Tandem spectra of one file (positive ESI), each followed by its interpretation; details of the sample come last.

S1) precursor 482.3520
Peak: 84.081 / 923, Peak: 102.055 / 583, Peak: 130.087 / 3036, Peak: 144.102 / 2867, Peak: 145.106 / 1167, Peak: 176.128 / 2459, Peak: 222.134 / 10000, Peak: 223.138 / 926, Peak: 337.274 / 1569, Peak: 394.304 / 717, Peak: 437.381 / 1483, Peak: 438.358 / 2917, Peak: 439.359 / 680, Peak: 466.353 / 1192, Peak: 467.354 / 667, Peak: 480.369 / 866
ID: Tentative formulas, best first: C24H52NO6S+ 0.12. By mass alone: 144.102 C7H14NO2+, 130.087 C6H12NO2+, 102.055 C4H8NO2+, 84.081 C5H10N+. Elutes at 317 s.

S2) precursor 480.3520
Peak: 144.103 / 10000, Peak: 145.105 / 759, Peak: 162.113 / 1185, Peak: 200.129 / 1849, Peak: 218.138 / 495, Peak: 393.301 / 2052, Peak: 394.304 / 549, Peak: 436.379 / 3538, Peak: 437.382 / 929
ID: Tentative formulas, best first: C28H50NO3S+ 0.78. Top candidate: [M+H]+ of C28H49NO3S. Assuming C28H50NO3S+: assigned ions: 436.379 C27H50NO3+, 200.129 C10H18NO3+, 162.113 C7H16NO3+, 144.103 C7H14NO2+. Elutes at 317 s.

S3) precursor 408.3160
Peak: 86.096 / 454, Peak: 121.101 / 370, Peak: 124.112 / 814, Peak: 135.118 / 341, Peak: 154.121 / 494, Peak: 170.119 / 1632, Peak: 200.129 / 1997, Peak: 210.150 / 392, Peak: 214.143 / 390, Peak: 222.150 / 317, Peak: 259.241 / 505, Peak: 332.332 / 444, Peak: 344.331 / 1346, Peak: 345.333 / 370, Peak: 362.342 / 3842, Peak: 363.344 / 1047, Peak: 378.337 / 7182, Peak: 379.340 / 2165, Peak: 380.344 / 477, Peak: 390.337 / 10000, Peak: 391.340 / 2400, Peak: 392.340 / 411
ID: By mass alone: 170.119 C9H16NO2+, 124.112 C8H14N+. Elutes at 319 s.

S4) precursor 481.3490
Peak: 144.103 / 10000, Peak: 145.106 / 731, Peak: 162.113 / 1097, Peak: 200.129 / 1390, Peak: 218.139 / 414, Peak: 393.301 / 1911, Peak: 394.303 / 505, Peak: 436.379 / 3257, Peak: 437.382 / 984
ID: By mass alone: 162.113 C7H16NO3+, 144.103 C7H14NO2+. Elutes at 320 s.

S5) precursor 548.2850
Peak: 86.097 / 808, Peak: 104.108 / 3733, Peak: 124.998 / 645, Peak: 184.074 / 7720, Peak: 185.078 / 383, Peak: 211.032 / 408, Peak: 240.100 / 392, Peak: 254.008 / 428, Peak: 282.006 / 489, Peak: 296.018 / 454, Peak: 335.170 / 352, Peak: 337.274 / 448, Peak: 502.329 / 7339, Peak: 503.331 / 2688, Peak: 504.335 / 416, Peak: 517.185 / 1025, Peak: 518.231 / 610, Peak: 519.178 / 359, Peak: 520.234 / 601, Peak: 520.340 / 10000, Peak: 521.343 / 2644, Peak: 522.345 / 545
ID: By mass alone: 104.108 C5H14NO+, 86.097 C5H12N+. Elutes at 309 s.

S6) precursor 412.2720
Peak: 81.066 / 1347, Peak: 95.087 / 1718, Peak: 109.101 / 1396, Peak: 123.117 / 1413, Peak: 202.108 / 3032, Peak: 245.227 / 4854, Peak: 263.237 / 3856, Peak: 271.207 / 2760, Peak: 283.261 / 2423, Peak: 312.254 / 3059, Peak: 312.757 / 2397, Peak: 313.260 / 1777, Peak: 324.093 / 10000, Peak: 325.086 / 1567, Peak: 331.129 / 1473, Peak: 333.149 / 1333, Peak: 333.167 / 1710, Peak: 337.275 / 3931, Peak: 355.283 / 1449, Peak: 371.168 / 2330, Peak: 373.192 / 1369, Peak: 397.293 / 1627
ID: By mass alone: 123.117 C9H15+, 109.101 C8H13+. Elutes at 303 s.

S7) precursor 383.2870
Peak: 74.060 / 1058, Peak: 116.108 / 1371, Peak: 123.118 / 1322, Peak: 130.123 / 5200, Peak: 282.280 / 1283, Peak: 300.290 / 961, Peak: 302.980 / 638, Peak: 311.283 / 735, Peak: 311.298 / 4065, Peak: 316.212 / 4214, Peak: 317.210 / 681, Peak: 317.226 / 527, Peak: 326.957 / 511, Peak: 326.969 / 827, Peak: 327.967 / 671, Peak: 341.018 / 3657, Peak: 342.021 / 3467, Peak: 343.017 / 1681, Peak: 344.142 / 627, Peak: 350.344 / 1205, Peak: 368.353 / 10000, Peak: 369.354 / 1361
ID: By mass alone: 130.123 C7H16NO+, 123.118 C9H15+, 116.108 C6H14NO+, 74.060 C3H8NO+. Elutes at 323 s.

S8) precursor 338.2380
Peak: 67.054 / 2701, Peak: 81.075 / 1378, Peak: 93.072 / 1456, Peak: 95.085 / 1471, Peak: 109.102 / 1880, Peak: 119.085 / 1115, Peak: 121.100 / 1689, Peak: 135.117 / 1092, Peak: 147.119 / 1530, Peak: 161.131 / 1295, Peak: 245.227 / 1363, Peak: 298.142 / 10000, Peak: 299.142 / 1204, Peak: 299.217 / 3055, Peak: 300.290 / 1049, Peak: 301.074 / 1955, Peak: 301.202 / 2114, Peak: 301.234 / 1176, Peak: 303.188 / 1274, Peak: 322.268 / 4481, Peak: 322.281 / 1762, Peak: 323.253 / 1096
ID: By mass alone: 135.117 C10H15+, 119.085 C9H11+, 67.054 C5H7+. Elutes at 305 s.

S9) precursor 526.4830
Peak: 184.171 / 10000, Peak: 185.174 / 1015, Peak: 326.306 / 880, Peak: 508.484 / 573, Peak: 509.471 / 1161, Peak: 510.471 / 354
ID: Tentative formulas, best first: C32H64NO4+ 0.38. Elutes at 323 s.

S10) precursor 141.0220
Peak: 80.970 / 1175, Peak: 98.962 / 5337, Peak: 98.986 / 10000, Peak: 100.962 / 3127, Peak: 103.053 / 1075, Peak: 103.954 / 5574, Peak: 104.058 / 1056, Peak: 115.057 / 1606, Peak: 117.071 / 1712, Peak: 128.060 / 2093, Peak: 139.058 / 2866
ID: Likely inorganic or metal-containing ion. Estimated probability 0.80. Elutes at 308 s.

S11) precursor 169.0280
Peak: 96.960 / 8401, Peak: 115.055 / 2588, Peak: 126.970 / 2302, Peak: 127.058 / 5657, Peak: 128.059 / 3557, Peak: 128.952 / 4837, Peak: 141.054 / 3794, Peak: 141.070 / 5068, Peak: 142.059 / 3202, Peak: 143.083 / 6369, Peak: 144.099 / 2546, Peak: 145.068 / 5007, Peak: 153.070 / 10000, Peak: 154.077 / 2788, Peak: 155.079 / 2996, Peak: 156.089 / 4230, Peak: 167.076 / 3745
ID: No confident match or formula. Elutes at 313 s.

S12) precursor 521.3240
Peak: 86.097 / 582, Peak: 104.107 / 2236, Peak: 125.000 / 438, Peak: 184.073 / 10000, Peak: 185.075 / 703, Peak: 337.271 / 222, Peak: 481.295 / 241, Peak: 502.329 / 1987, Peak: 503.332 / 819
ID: By mass alone: 104.107 C5H14NO+, 86.097 C5H12N+. Elutes at 311 s.

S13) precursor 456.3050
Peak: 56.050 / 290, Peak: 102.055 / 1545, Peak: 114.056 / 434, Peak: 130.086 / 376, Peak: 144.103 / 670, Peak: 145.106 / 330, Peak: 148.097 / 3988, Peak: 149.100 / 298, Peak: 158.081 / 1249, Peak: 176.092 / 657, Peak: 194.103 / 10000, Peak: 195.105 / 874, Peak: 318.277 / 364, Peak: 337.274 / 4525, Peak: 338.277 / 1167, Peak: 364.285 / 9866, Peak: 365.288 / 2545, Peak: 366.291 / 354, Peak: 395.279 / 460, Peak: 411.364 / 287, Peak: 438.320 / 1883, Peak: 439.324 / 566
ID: By mass alone: 148.097 C6H14NO3+, 144.103 C7H14NO2+, 102.055 C4H8NO2+. Elutes at 307 s.

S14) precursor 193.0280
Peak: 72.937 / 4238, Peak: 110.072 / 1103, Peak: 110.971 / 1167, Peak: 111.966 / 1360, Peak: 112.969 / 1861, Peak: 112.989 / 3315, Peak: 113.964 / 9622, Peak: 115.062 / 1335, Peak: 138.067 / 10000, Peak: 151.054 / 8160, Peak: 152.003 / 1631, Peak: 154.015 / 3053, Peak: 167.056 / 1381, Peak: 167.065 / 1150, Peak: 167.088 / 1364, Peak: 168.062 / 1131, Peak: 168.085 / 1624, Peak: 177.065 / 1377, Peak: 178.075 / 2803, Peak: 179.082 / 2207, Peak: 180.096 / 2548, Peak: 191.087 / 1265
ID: Not annotated. Elutes at 313 s.

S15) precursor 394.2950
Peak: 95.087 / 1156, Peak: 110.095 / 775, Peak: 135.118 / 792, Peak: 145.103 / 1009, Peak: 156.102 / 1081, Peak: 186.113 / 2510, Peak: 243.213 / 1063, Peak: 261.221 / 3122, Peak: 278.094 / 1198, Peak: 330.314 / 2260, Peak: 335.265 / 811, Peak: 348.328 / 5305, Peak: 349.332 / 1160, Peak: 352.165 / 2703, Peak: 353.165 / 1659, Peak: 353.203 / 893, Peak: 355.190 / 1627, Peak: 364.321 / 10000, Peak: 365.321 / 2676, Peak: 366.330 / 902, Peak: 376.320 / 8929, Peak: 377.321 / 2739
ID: No confident match or formula. Elutes at 313 s.

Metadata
Source: Lecanicillium psalliotae
Mass spectrometer: Xevo TQ MS
Medium: oats
Strain: H35
Title: L psaliote H35 pure compared on three substrates
Repository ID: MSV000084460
